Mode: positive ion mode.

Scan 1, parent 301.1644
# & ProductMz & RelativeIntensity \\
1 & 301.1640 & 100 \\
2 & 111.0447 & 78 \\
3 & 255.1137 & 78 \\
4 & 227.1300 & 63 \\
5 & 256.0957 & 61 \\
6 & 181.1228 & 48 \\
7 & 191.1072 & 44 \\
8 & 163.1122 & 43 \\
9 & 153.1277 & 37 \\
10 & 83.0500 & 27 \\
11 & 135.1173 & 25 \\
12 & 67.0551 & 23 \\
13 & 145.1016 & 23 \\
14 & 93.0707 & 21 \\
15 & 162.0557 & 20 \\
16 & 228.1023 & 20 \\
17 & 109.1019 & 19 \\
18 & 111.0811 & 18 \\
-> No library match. No confident formula. Low-mass fragments fit 163.1122 C11H15O+, 153.1277 C10H17O+, 145.1016 C11H13+, 135.1173 C10H15+, 111.0811 C7H11O+, 111.0447 C6H7O2+, 109.1019 C8H13+, 93.0707 C7H9+, 83.0500 C5H7O+. Retention time: 681 s.

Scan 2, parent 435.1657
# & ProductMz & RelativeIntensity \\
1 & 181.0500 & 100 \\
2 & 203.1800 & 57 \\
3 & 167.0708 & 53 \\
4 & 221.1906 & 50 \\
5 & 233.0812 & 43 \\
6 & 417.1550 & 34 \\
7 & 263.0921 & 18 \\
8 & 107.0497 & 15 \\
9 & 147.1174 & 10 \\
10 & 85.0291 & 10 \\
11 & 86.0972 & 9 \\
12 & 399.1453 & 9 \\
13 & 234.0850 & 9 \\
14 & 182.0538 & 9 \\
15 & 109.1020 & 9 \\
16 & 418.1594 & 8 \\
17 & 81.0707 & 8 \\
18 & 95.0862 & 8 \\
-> [M+H]+ of C22H26O9; a weak lead is Ciwujiatone, COc1cc(C(=O)C2COC(c3cc(OC)c(O)c(OC)c3)C2CO)cc(OC)c1O or something close to it. A better scan would help confirm this. Retention time: 682 s.
Ranked candidates for C22H26O9 [M+H]+: Ciwujiatone, COc1cc(C(=O)C2COC(c3cc(OC)c(O)c(OC)c3)C2CO)cc(OC)c1O (40%); other (60%)
Peak formulas, by exact mass: 81.0707 C6H9+; 85.0291 C4H5O2+; 95.0862 C7H11+; 107.0497 C7H7O+; 109.1020 C8H13+; 147.1174 C11H15+; 167.0708 C9H11O3+; 181.0500 C9H9O4+; 203.1800 C15H23+; 233.0812 C13H13O4+; 263.0921 C14H15O5+; 399.1453 C22H23O7+ (2 H2O lost)

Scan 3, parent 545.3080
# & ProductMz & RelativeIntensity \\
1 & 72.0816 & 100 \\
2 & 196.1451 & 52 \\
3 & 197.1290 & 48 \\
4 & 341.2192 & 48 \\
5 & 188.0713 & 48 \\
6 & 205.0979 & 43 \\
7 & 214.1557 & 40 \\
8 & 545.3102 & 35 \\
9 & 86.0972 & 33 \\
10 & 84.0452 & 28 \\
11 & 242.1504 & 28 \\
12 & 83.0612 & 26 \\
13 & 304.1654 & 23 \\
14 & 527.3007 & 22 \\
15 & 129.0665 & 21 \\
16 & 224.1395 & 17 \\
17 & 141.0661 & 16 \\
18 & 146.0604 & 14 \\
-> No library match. No confident formula. Low-mass fragments fit 146.0604 C9H8NO+, 129.0665 C5H9N2O2+, 86.0972 C5H12N+, 84.0452 C4H6NO+, 83.0612 C4H7N2+, 72.0816 C4H10N+. Often a marker: 86.0972 (leucine or isoleucine immonium), 84.0452 (glutamate or glutamine fragment); isomers are possible. Retention time: 682 s.

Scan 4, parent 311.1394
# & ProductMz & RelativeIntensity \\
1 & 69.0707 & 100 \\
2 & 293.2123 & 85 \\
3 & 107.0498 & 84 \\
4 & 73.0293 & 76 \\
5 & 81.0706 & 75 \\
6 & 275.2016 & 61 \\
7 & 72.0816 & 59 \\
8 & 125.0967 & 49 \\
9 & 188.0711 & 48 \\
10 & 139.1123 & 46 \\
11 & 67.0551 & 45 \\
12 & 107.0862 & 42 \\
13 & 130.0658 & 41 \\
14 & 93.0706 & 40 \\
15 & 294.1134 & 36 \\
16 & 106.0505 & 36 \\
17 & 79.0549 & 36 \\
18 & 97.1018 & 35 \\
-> C18H19N2O3+; most likely C18H18N2O3 as [M+H]+. No structure assigned. A better scan would help confirm this. Retention time: 683 s.
Ranked candidates for C18H18N2O3 [M+H]+: O=C(O)C(Cc1c[nH]c2ccccc12)NCc1ccc(O)cc1 (11%); other (89%)
Peak formulas, by exact mass: 67.0551 C5H7+; 69.0707 C5H9+; 72.0816 C4H10N+; 73.0293 C3H5O2+; 79.0549 C6H7+; 81.0706 C6H9+; 93.0706 C7H9+; 97.1018 C7H13+; 106.0505 C3H8NO3+; 107.0498 C7H7O+; 107.0862 C8H11+; 125.0967 C8H13O+; 130.0658 C9H8N+; 188.0711 C11H10NO2+; 294.1134 C18H16NO3+ (NH3 lost)

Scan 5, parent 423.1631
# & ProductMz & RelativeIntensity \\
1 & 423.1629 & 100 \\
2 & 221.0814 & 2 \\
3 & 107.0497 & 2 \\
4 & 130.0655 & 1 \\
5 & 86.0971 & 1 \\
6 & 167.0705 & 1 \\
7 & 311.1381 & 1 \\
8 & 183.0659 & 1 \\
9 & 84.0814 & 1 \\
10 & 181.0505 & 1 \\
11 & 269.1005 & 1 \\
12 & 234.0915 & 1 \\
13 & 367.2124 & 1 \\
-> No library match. No confident formula. Low-mass fragments fit 130.0655 C9H8N+, 107.0497 C7H7O+, 86.0971 C5H12N+, 84.0814 C5H10N+. Often a marker: 130.0655 (indole methylene), 86.0971 (leucine or isoleucine immonium), 84.0814 (lysine or pipecolate immonium); isomers are possible. Retention time: 684 s.

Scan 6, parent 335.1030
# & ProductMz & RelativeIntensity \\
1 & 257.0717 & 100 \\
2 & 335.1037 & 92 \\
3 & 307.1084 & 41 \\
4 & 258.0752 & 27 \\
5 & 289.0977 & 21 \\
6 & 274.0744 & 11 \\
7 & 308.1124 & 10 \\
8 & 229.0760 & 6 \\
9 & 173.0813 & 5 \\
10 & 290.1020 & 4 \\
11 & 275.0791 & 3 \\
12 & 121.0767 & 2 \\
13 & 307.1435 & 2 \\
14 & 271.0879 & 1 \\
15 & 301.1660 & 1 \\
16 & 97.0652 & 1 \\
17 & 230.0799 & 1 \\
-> [M+H]+ of C19H14N2O4; best candidate, uncertain: COc1cc(-c2nc(C(=O)O)cc3c2[nH]c2ccccc23)ccc1O. Class: Harmala alkaloids. Retention time: 685 s.
Ranked candidates for C19H14N2O4 [M+H]+: COc1cc(-c2nc(C(=O)O)cc3c2[nH]c2ccccc23)ccc1O (60%); other (40%)
Peak formulas, by exact mass: 257.0717 C17H9N2O+ (C2H6O3 lost); 274.0744 C17H10N2O2+•; 289.0977 C18H13N2O2+ (CH2O2 lost); 307.1084 C18H15N2O3+ (CO lost); 335.1037 precursor

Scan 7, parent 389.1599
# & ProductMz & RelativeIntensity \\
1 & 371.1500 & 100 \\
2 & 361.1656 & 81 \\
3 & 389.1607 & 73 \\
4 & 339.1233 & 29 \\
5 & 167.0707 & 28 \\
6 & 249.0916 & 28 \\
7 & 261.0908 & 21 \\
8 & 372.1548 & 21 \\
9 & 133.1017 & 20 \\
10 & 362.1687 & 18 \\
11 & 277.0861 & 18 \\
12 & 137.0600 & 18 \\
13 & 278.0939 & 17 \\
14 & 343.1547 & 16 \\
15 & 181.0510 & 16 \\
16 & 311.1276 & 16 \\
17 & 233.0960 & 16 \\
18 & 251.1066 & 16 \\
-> C21H25O7+; most likely C21H24O7 as [M+H]+. No structure assigned. Retention time: 685 s.
Peak formulas, by exact mass: 133.1017 C10H13+; 137.0600 C8H9O2+; 167.0707 C9H11O3+; 181.0510 C9H9O4+; 343.1547 C20H23O5+ (CH2O2 lost); 361.1656 C20H25O6+ (CO lost); 371.1500 C21H23O6+ (H2O lost); 389.1607 precursor

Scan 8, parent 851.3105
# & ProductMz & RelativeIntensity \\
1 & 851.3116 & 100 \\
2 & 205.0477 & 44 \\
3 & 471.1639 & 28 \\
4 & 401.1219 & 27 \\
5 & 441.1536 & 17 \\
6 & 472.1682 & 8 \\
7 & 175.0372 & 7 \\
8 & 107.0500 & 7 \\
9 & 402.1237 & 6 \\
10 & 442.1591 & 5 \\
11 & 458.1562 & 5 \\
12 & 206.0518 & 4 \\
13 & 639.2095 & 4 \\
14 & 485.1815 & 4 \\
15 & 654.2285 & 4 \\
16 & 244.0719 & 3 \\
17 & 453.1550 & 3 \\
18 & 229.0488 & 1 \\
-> Ion formula probably C42H52NaO17+. Retention time: 685 s.
Peak formulas, by exact mass: 107.0500 C7H7O+; 175.0372 C8H8NaO3+; 205.0477 C9H10NaO4+; 401.1219 C19H22NaO8+; 441.1536 C22H26NaO8+; 453.1550 C23H26NaO8+; 458.1562 C22H27NaO9+•; 471.1639 C23H28NaO9+; 485.1815 C24H30NaO9+; 851.3116 precursor

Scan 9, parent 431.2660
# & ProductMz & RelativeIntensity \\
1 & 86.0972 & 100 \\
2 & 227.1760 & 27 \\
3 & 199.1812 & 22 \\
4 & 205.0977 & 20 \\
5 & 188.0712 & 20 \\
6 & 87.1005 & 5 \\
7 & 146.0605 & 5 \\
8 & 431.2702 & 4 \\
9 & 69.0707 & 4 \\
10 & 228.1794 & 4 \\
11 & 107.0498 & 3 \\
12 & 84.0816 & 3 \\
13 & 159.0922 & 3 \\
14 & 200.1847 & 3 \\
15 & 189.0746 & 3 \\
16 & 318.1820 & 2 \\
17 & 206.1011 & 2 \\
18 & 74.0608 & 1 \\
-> C23H35N4O4+; most likely C23H34N4O4 as [M+H]+. No structure assigned. Class: Polypeptides. Retention time: 686 s.
Ranked candidates for C23H34N4O4 [M+H]+: CC(C)CC(N)C(=O)NC(CC(C)C)C(=O)NC(Cc1c[nH]c2ccccc12)C(=O)O (17%); CCC(C)C(N)C(=O)NC(CC(C)C)C(=O)NC(Cc1c[nH]c2ccccc12)C(=O)O (12%); CCC(C)C(NC(=O)C(N)CC(C)C)C(=O)NC(Cc1c[nH]c2ccccc12)C(=O)O (10%); CCC(C)C(N)C(=O)NC(C(=O)NC(Cc1c[nH]c2ccccc12)C(=O)O)C(C)CC (8%); other (53%)
Peak formulas, by exact mass: 86.0972 C5H12N+; 146.0605 C9H8NO+; 188.0712 C11H10NO2+; 199.1812 C11H23N2O+; 205.0977 C11H13N2O2+; 227.1760 C12H23N2O2+; 431.2702 precursor

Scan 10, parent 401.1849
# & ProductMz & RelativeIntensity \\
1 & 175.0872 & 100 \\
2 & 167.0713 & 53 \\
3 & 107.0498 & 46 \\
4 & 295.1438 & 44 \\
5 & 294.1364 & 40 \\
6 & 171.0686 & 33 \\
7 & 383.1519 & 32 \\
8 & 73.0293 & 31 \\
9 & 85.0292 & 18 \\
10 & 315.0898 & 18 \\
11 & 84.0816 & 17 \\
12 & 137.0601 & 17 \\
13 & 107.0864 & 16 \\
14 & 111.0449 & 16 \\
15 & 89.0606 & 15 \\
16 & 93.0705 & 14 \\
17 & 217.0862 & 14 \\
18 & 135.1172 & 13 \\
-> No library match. No confident formula. Low-mass fragments fit 167.0713 C9H11O3+, 135.1172 C10H15+, 111.0449 C6H7O2+, 107.0864 C8H11+, 107.0498 C7H7O+, 93.0705 C7H9+, 89.0606 C4H9O2+, 85.0292 C4H5O2+, 84.0816 C5H10N+. Often a marker: 89.0606 (polyethylene glycol unit), 84.0816 (lysine or pipecolate immonium); isomers are possible. Retention time: 686 s.

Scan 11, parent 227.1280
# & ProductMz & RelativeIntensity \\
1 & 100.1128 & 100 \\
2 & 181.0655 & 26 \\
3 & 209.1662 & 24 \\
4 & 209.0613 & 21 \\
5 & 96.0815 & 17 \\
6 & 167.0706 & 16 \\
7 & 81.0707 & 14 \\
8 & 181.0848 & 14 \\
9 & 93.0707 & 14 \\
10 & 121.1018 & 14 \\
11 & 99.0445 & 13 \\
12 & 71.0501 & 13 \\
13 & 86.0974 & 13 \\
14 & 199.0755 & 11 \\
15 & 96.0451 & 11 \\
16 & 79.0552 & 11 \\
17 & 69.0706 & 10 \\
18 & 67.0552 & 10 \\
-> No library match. No confident formula. Losses from the precursor: C6H10O4 to 81.0707. Low-mass fragments fit 121.1018 C9H13+, 99.0445 C5H7O2+, 96.0815 C6H10N+, 93.0707 C7H9+, 81.0707 C6H9+, 69.0706 C5H9+. Retention time: 686 s.

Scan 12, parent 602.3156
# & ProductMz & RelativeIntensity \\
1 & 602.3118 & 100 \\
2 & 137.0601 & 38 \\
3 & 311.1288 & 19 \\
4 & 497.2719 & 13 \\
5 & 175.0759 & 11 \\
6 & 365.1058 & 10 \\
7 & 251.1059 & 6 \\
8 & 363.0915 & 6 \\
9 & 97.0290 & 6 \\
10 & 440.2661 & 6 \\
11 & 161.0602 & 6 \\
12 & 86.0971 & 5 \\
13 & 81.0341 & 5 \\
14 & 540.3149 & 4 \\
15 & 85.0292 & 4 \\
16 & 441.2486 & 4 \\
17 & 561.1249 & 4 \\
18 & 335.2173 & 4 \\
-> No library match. No confident formula. Low-mass fragments fit 97.0290 C5H5O2+, 86.0971 C5H12N+, 85.0292 C4H5O2+, 81.0341 C5H5O+. Retention time: 687 s.

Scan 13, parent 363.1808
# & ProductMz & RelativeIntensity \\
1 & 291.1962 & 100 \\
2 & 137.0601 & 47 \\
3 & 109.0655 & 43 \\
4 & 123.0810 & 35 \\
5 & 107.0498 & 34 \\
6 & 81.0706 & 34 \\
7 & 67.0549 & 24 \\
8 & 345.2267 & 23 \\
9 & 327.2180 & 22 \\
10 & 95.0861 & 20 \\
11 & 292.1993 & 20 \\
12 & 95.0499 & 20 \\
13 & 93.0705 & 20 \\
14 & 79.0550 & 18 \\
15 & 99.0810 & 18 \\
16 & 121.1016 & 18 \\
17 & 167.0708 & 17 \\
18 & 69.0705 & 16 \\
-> C20H27O6+; most likely C20H26O6 as [M+H]+. No structure assigned. Retention time: 687 s.
Peak formulas, by exact mass: 67.0549 C5H7+; 69.0705 C5H9+; 79.0550 C6H7+; 81.0706 C6H9+; 93.0705 C7H9+; 95.0499 C6H7O+; 95.0861 C7H11+; 99.0810 C6H11O+; 107.0498 C7H7O+; 109.0655 C7H9O+; 121.1016 C9H13+; 123.0810 C8H11O+; 137.0601 C8H9O2+; 167.0708 C9H11O3+; 291.1962 C18H27O3+ (C2O3 lost)

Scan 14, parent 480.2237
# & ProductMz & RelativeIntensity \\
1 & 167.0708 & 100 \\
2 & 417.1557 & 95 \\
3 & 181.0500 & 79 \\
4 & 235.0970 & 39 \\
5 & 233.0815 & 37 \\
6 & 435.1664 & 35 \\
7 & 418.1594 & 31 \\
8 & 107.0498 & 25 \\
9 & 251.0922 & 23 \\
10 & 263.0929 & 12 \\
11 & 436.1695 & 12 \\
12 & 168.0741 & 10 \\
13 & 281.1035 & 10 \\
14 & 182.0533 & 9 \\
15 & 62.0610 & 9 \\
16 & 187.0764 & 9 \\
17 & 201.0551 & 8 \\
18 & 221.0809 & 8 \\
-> C24H34NO9+; most likely C24H30O9 as [M+NH4]+. No structure assigned. Retention time: 688 s.
Peak formulas, by exact mass: 107.0498 C7H7O+; 167.0708 C9H11O3+; 181.0500 C9H9O4+; 187.0764 C12H11O2+; 201.0551 C12H9O3+; 233.0815 C13H13O4+; 235.0970 C13H15O4+; 251.0922 C13H15O5+; 263.0929 C14H15O5+; 281.1035 C14H17O6+; 417.1557 C22H25O8+ (C2H9NO lost); 435.1664 C22H27O9+ (C2H7N lost)

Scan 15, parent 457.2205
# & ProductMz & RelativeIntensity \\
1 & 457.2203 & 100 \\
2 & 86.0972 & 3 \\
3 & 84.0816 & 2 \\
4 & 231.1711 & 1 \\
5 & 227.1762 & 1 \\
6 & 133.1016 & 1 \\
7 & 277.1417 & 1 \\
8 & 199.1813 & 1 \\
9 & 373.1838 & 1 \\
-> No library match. No confident formula. Low-mass fragments fit 133.1016 C10H13+, 86.0972 C5H12N+, 84.0816 C5H10N+. Often a marker: 86.0972 (leucine or isoleucine immonium), 84.0816 (lysine or pipecolate immonium); isomers are possible. Retention time: 688 s.

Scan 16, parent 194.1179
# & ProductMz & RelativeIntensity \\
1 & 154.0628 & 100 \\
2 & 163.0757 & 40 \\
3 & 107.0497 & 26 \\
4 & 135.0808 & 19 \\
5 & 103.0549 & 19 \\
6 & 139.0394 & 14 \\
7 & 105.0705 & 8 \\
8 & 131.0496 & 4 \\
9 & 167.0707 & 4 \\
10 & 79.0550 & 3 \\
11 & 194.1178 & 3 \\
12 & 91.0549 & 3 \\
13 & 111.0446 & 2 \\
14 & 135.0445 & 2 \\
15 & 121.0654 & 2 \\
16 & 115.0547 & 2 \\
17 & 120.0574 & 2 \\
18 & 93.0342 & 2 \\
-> The ion is C11H16NO2+. Some main peaks are unassigned, so the spectrum may be mixed. Retention time: 689 s.

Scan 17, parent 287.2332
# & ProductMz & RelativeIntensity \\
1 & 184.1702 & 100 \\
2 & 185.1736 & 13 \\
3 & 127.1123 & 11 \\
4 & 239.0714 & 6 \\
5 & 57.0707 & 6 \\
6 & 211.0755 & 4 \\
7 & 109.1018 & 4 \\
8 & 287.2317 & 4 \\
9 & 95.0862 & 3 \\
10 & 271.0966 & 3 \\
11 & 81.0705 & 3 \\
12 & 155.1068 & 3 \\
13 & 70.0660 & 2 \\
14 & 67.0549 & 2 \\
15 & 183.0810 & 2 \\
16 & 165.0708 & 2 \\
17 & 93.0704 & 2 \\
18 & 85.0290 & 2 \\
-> [M+H]+ of C15H30N2O3, probably carboxymethyl-dimethyl-[3-(octanoylamino)propyl]azanium, CCCCCCCC(=O)NCCC[N+](C)(C)CC(=O)[O-]. Retention time: 689 s.
Ranked candidates for C15H30N2O3 [M+H]+: carboxymethyl-dimethyl-[3-(octanoylamino)propyl]azanium, CCCCCCCC(=O)NCCC[N+](C)(C)CC(=O)[O-] (80%); other (20%)
Peak formulas, by exact mass: 57.0707 C4H9+ (*CCCC); 109.1018 C8H13+; 127.1123 C8H15O+ (*C(=O)CCCCCCC); 184.1702 C11H22NO+ (*CCCNC(=O)CCCCCCC); 287.2317 precursor

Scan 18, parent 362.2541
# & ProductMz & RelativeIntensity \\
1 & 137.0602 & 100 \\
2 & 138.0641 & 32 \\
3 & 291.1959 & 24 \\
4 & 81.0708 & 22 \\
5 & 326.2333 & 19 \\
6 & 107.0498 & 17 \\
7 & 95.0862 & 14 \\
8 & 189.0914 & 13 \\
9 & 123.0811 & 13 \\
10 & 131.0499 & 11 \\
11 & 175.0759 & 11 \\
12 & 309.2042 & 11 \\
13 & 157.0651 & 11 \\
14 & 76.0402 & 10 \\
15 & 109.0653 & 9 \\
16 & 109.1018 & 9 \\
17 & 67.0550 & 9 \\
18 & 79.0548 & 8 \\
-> Ion formula probably C18H36NO6+. Retention time: 689 s.
Peak formulas, by exact mass: 67.0550 C5H7+; 79.0548 C6H7+; 81.0708 C6H9+; 95.0862 C7H11+; 107.0498 C7H7O+; 109.0653 C7H9O+; 109.1018 C8H13+; 123.0811 C8H11O+; 131.0499 C9H7O+; 137.0602 C8H9O2+; 157.0651 C11H9O+; 175.0759 C11H11O2+; 189.0914 C12H13O2+; 326.2333 C18H32NO4+ (2 H2O lost)

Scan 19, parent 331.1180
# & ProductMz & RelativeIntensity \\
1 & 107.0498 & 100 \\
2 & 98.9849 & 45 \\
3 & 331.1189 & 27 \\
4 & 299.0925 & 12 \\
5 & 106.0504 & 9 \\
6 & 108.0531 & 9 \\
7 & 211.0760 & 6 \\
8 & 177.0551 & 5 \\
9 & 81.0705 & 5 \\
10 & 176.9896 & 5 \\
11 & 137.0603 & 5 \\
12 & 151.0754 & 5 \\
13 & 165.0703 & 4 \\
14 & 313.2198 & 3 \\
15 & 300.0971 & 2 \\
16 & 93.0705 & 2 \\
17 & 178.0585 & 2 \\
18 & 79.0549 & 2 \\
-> C18H19O6+; most likely C18H18O6 as [M+H]+. No structure assigned. A better scan would help confirm this. Retention time: 690 s.
Peak formulas, by exact mass: 81.0705 C6H9+; 107.0498 C7H7O+; 137.0603 C8H9O2+; 151.0754 C9H11O2+; 165.0703 C13H9+; 177.0551 C10H9O3+; 211.0760 C14H11O2+; 299.0925 C17H15O5+ (CH4O lost); 331.1189 precursor

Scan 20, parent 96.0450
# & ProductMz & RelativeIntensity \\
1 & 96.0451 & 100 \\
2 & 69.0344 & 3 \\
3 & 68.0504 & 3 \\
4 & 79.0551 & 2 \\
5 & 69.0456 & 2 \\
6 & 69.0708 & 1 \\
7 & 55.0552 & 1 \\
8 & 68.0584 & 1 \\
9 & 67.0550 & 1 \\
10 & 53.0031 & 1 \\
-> Ion formula probably C5H6NO+. Retention time: 690 s.
Peak formulas, by exact mass: 53.0031 C3HO+ (C2H5N lost); 68.0504 C4H6N+ (CO lost); 69.0344 C4H5O+ (HCN lost); 96.0451 precursor

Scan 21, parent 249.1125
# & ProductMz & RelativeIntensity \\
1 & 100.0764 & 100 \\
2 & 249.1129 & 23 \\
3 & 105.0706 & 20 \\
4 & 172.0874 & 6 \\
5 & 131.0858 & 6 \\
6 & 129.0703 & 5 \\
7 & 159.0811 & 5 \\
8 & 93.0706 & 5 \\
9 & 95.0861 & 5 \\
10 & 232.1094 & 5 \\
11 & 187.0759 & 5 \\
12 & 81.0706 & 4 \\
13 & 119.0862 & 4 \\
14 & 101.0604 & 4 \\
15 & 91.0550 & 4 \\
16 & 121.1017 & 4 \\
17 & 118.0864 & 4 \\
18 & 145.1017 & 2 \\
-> The ion is C14H17O4+. Some main peaks are unassigned, so the spectrum may be mixed. Retention time: 690 s.

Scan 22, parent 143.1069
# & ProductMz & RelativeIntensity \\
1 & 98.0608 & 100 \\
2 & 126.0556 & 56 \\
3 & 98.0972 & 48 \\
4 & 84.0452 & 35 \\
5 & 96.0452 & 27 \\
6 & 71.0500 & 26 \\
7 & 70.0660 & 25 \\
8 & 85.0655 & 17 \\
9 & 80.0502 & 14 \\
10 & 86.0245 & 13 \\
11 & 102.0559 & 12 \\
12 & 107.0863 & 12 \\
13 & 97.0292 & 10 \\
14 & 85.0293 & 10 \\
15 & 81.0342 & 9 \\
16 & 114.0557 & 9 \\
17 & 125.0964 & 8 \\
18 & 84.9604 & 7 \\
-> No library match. No confident formula. Losses from the precursor: 2 H2O to 107.0863. Low-mass fragments fit 125.0964 C8H13O+, 98.0972 C6H12N+, 98.0608 C5H8NO+, 85.0655 C5H9O+, 85.0293 C4H5O2+, 84.0452 C4H6NO+, 71.0500 C4H7O+. Often a marker: 84.0452 (glutamate or glutamine fragment); isomers are possible. Retention time: 691 s.

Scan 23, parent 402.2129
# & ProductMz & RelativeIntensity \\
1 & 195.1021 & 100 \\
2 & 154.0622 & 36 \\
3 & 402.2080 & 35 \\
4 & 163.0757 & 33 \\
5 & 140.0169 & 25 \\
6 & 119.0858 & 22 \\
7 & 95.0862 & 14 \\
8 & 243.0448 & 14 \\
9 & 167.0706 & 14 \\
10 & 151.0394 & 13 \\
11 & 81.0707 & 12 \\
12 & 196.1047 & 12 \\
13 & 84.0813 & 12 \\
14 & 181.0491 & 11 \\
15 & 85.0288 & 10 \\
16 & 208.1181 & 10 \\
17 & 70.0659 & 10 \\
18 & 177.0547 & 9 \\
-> C19H32NO8+; most likely C19H28O8 as [M+NH4]+. No structure assigned. Retention time: 691 s.
Peak formulas, by exact mass: 81.0707 C6H9+; 85.0288 C4H5O2+; 95.0862 C7H11+; 119.0858 C9H11+; 151.0394 C8H7O3+; 163.0757 C10H11O2+; 167.0706 C9H11O3+; 177.0547 C10H9O3+; 195.1021 C11H15O3+; 208.1181 C8H18NO5+

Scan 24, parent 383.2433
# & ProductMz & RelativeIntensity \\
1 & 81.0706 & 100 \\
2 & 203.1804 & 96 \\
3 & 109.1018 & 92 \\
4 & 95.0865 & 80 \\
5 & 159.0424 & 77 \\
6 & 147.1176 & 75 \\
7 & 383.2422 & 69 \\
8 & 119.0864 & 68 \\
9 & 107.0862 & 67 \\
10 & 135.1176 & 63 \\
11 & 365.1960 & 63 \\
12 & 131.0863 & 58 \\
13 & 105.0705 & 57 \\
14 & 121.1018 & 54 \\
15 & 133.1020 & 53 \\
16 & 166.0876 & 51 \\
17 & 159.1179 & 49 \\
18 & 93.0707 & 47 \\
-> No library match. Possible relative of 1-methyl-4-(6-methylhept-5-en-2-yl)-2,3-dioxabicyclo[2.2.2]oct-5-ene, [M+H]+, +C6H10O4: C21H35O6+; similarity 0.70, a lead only. Candidate ion formulas, none certain: C21H35O6+ (67% of fragment height). Under C21H35O6+: assigned ions: 203.1804 C15H23+, 159.1179 C12H15+, 147.1176 C11H15+, 135.1176 C10H15+, 133.1020 C10H13+, 131.0863 C10H11+, 121.1018 C9H13+, 119.0864 C9H11+, 109.1018 C8H13+, 107.0862 C8H11+, 105.0705 C8H9+, 95.0865 C7H11+, 93.0707 C7H9+, 81.0706 C6H9+. Losses from the precursor: C6H12O6 to 203.1804. Retention time: 692 s.

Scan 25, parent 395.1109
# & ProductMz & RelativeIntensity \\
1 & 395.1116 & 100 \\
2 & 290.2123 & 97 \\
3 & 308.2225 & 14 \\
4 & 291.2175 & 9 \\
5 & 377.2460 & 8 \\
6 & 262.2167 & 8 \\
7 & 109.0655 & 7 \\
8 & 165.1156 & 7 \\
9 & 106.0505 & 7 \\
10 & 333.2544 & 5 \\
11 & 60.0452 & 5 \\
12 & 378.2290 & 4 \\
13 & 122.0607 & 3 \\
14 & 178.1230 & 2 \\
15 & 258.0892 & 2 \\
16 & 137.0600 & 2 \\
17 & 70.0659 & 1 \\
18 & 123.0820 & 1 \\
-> The ion is C17H24KO8+. Another ion of the same compound would help confirm this. Retention time: 692 s.

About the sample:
Species: Cyrtopodium glutiniferum
MS platform: Q Exactive Plus
Study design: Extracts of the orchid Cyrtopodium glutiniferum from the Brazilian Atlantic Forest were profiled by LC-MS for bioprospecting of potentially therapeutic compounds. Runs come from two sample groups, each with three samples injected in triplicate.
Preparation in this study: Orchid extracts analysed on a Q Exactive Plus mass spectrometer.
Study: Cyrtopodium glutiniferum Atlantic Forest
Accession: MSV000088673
